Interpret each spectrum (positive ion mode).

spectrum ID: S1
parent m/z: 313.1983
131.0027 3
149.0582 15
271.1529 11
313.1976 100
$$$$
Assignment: Ion formula probably C15H30NaO5+. RT 5.2 min.
Assigned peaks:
313.1976 = C15H30NaO5+ (precursor)
271.1529 = C12H24NaO5+ (C3H6 lost)

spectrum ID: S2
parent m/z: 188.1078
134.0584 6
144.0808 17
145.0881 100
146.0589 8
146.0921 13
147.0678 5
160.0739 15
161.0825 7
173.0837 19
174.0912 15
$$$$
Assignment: Ion formula probably C12H14NO+. This spectrum alone may not be enough to confirm it. RT 10.8 min.
Assigned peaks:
174.0912 = C11H12NO+ (CH2 lost)
173.0837 = C11H11NO+•
145.0881 = C10H11N+•
144.0808 = C10H10N+ (C2H4O lost)

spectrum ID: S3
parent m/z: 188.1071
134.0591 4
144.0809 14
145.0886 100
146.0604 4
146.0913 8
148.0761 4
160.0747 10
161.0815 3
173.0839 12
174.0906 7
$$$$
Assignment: Ion C12H14NO+, likely [M+H]+ of C12H13NO; structure open. A better scan would help confirm this. RT 4.7 min.
Assigned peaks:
174.0906 = C11H12NO+ (CH2 lost)
173.0839 = C11H11NO+•
145.0886 = C10H11N+•
144.0809 = C10H10N+ (C2H4O lost)

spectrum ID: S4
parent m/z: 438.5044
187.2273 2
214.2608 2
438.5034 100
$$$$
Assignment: Composition C30H64N+; not identified further. A better scan would help confirm this. RT 9.1 min.

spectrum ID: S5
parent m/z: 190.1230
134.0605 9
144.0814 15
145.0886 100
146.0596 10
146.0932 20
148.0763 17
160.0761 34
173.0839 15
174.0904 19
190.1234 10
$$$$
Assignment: Ion C12H16NO+, likely [M+H]+ of C12H15NO; structure open. RT 10.9 min.
Assigned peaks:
190.1234 = C12H16NO+ (precursor)
160.0761 = C10H10NO+ (C2H6 lost)
148.0763 = C9H10NO+ (C3H6 lost)
146.0596 = C9H8NO+ (C3H8 lost)
145.0886 = C10H11N+•
144.0814 = C10H10N+ (C2H6O lost)
134.0605 = C8H8NO+ (C4H8 lost)
Chance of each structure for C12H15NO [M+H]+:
2,2,4-trimethyl-1H-quinolin-6-ol, CC1=CC(C)(C)Nc2ccc(O)cc21 0.17
2,2,4-trimethyl-1H-quinolin-7-ol, CC1=CC(C)(C)Nc2cc(O)ccc21 0.07
other 0.76

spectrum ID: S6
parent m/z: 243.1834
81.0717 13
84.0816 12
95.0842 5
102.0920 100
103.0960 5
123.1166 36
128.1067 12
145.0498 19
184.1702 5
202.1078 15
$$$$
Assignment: Low-mass fragments fit 123.1166 C9H15+, 102.0920 C5H12NO+, 84.0816 C5H10N+. RT 0.3 min.

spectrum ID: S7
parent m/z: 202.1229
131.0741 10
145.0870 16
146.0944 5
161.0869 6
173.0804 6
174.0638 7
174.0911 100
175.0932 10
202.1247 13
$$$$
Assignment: Ion formula probably C13H16NO+. This spectrum alone may not be enough to confirm it. RT 11.0 min.
Assigned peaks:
202.1247 = C13H16NO+ (precursor)
174.0911 = C11H12NO+ (C2H4 lost)
Chance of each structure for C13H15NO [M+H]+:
6-ethoxy-2,4-dimethylquinoline, CCOc1ccc2nc(C)cc(C)c2c1 0.47
other 0.53

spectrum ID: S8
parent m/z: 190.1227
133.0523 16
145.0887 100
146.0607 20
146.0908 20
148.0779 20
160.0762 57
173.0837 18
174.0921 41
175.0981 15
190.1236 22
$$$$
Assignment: Ion C12H16NO+, likely [M+H]+ of C12H15NO; structure open. RT 9.8 min.
Assigned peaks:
190.1236 = C12H16NO+ (precursor)
174.0921 = C11H12NO+ (CH4 lost)
160.0762 = C10H10NO+ (C2H6 lost)
146.0607 = C9H8NO+ (C3H8 lost)
145.0887 = C10H11N+•
133.0523 = C8H7NO+•
Chance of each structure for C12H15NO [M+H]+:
2,2,4-trimethyl-1H-quinolin-6-ol, CC1=CC(C)(C)Nc2ccc(O)cc21 0.17
2,2,4-trimethyl-1H-quinolin-7-ol, CC1=CC(C)(C)Nc2cc(O)ccc21 0.07
other 0.76

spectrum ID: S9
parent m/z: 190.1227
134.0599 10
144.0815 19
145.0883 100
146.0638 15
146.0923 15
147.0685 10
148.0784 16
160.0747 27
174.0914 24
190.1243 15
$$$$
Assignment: Ion C12H16NO+, likely [M+H]+ of C12H15NO; structure open. RT 11.4 min.
Assigned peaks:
190.1243 = C12H16NO+ (precursor)
174.0914 = C11H12NO+ (CH4 lost)
145.0883 = C10H11N+•
144.0815 = C10H10N+ (C2H6O lost)
134.0599 = C8H8NO+ (C4H8 lost)
Chance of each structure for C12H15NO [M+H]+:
2,2,4-trimethyl-1H-quinolin-6-ol, CC1=CC(C)(C)Nc2ccc(O)cc21 0.17
2,2,4-trimethyl-1H-quinolin-7-ol, CC1=CC(C)(C)Nc2cc(O)ccc21 0.07
other 0.76

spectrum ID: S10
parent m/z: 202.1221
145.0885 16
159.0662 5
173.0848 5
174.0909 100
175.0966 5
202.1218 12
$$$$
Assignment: Tentatively 6-ethoxy-2,4-dimethylquinoline, CCOc1ccc2nc(C)cc(C)c2c1 or a related isomer (C13H15NO, [M+H]+). Likely class: Quinolines and derivatives. RT 10.5 min.
Assigned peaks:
202.1218 = C13H16NO+ (precursor)
174.0909 = C11H12NO+ (C2H4 lost)
145.0885 = C10H11N+•
Chance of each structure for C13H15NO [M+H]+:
6-ethoxy-2,4-dimethylquinoline, CCOc1ccc2nc(C)cc(C)c2c1 0.39
other 0.61

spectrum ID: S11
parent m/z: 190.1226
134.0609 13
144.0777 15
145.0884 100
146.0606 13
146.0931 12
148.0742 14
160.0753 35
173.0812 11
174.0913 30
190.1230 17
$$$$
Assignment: Ion C12H16NO+, likely [M+H]+ of C12H15NO; structure open. RT 13.4 min.
Assigned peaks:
190.1230 = C12H16NO+ (precursor)
174.0913 = C11H12NO+ (CH4 lost)
160.0753 = C10H10NO+ (C2H6 lost)
146.0606 = C9H8NO+ (C3H8 lost)
145.0884 = C10H11N+•
134.0609 = C8H8NO+ (C4H8 lost)
Chance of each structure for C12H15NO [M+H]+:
2,2,4-trimethyl-1H-quinolin-6-ol, CC1=CC(C)(C)Nc2ccc(O)cc21 0.17
2,2,4-trimethyl-1H-quinolin-7-ol, CC1=CC(C)(C)Nc2cc(O)ccc21 0.07
other 0.76

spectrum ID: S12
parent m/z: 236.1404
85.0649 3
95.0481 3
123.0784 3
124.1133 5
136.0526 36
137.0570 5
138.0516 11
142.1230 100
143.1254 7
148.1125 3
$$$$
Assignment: Formula candidates: C12H18N3O2+ (score 0.08, explains 56%). Low-mass fragments fit 142.1230 C8H16NO+. RT 4.8 min.

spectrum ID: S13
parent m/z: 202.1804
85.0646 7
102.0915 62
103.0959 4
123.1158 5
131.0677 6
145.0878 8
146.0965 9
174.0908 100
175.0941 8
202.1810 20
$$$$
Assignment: Ion formula probably C11H24NO2+. RT 0.3 min.

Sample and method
Source given for the study: food metagenome
Mass spectrometer: maXis
Study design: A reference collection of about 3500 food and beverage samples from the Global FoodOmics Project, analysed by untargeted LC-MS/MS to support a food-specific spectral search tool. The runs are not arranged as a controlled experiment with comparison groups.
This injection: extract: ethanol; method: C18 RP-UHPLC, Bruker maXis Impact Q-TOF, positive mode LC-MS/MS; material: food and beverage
Dataset: Global Foodomics dataset 3500
